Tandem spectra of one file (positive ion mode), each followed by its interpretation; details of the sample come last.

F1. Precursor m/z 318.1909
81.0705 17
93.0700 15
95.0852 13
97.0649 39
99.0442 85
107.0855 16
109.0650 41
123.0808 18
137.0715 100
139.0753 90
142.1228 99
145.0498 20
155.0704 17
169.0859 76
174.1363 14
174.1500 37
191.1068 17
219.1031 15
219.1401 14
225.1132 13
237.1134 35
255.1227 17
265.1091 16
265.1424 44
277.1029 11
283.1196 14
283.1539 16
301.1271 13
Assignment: The ion is C15H28NO6+. This scan alone may not settle the call. Retention 4.4 min.

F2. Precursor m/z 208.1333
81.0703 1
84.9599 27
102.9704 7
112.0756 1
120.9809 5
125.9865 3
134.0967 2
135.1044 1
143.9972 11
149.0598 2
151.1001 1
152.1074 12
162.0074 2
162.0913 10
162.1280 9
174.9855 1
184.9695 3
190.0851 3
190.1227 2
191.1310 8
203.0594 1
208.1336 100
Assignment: The ion is C12H18NO2+. This scan alone may not settle the call. Retention 4.2 min.

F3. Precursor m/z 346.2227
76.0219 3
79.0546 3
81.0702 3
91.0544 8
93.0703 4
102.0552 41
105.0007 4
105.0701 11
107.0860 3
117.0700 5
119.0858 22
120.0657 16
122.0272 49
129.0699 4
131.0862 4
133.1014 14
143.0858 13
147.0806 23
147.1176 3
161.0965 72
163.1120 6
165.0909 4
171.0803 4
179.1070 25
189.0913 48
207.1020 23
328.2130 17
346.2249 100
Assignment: Likely formula C17H31NO6 ([M+H]+, ion C17H32NO6+). This scan alone may not settle the call. Retention 4.3 min.

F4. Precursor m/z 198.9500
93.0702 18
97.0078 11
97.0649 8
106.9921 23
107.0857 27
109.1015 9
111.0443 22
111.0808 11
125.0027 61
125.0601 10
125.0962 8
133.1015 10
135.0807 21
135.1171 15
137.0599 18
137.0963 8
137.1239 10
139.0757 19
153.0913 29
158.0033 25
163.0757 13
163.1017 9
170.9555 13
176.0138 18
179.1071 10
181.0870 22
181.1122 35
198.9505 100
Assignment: Mass differences fit CO to 170.9555. Retention 4.5 min.

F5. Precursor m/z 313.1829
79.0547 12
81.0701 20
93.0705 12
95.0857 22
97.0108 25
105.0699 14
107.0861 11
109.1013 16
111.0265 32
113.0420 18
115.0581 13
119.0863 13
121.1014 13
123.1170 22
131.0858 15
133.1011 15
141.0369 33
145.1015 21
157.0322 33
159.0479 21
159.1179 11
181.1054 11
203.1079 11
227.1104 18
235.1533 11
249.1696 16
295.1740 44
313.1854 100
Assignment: Best ion formula, uncertain: C17H29O3S+. This scan alone may not settle the call. Retention 4.5 min.

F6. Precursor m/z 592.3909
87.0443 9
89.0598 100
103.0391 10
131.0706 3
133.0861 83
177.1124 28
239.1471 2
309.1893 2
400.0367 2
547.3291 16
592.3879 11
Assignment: Tentatively OCCOCCOCCOCCOCCOCCCCOCCOCCOCCOCCOCCOCCO or a related isomer (C26H54O13, [M+NH4]+). Retention 4.4 min.
Chance of each structure for C26H54O13 [M+NH4]+: CCOCCOCCOCCOCCOCCOCCOCCOCCOCCOCCOCCOCCO 0.30; OCCOCCOCCOCCOCCOCCCCOCCOCCOCCOCCOCCOCCO 0.05; not listed 0.65

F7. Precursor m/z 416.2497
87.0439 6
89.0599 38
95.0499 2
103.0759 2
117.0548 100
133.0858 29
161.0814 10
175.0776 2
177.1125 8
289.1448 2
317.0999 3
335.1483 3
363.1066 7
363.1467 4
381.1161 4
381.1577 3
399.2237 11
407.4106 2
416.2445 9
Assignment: Tentatively COC(=O)COCCOCCOCCOCCOCCOCCOCCO or a related isomer (C17H34O10, [M+NH4]+). Retention 4.4 min.
Chance of each structure for C17H34O10 [M+NH4]+: COC(=O)COCCOCCOCCOCCOCCOCCOCCO 0.38; not listed 0.62

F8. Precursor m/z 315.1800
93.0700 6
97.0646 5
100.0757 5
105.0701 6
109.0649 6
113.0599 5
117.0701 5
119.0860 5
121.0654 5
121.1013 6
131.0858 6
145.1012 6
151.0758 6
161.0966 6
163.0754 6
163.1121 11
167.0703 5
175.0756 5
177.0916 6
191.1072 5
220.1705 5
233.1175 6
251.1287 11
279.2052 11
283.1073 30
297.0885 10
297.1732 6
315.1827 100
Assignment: By mass alone: 163.1121 C11H15O+, 131.0858 C10H11+, 121.1013 C9H13+, 121.0654 C8H9O+, 109.0649 C7H9O+, 105.0701 C8H9+, 100.0757 C5H10NO+, 93.0700 C7H9+. Retention 4.3 min.

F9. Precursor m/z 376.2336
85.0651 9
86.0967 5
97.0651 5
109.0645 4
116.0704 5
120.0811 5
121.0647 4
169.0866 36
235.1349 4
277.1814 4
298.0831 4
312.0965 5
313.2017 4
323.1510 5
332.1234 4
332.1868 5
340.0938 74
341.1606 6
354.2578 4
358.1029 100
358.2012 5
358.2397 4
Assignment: Best ion formula, uncertain: C18H34NO7+. This scan alone may not settle the call. Retention 4.4 min.

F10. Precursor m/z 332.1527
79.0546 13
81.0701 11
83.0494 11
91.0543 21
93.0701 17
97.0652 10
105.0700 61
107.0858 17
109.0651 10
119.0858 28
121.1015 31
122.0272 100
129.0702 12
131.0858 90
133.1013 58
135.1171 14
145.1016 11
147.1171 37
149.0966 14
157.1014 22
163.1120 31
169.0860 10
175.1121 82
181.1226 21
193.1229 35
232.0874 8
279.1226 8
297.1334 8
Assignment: Likely formula C15H25NO5S ([M+H]+, ion C15H26NO5S+). Retention 4.4 min.

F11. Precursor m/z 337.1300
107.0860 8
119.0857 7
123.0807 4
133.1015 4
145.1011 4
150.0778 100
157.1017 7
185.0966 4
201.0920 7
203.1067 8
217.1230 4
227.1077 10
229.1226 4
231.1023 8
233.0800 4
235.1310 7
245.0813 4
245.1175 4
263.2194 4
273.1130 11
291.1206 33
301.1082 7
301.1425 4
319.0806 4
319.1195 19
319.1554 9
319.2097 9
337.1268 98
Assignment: Reads as calcium adduct ion (CaC14H26O5Na+). Retention 4.3 min.

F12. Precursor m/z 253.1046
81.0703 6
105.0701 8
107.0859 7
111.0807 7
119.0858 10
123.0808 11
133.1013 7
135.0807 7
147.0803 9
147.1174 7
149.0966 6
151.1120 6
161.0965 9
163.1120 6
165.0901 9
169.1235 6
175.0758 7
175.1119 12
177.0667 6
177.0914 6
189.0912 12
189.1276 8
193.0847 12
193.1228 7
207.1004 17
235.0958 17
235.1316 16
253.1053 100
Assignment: Best ion formula, uncertain: C11H18NaO5+. This scan alone may not settle the call. Retention 4.4 min.

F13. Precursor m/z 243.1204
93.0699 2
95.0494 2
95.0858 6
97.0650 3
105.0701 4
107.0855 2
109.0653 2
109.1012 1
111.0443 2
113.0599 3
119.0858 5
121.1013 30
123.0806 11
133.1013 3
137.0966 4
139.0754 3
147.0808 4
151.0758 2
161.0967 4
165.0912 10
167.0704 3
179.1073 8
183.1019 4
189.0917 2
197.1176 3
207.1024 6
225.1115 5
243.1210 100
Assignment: Tentative formulas, best first: C10H20NaO5+, score 0.27. By mass alone: 133.1013 C10H13+, 119.0858 C9H11+, 107.0855 C8H11+, 105.0701 C8H9+, 93.0699 C7H9+. Retention 4.3 min.

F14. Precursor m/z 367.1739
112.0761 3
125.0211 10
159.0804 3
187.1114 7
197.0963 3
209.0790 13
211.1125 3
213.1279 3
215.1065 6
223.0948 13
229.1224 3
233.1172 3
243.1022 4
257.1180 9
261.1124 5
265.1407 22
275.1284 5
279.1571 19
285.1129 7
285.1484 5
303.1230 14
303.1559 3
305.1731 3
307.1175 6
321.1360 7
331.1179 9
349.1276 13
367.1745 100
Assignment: Mass differences fit C6H12O6 to 187.1114. By mass alone: 112.0761 C6H10NO+. Retention 4.3 min.

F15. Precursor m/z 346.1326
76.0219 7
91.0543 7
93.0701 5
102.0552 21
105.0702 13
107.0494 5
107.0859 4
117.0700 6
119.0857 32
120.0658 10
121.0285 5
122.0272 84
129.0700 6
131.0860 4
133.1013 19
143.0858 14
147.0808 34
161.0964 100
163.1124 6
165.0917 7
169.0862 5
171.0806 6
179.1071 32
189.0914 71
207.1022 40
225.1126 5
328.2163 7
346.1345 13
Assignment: Likely formula C15H23NO6S ([M+H]+, ion C15H24NO6S+). Retention 4.3 min.

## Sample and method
Source: Pseudo-nitzschia multiseries
MS platform: Q-Exactive
Extract: unfiltered
Material: culture dissolved organic matter
Title: Pseudonitzschia Metabolomes
Accession: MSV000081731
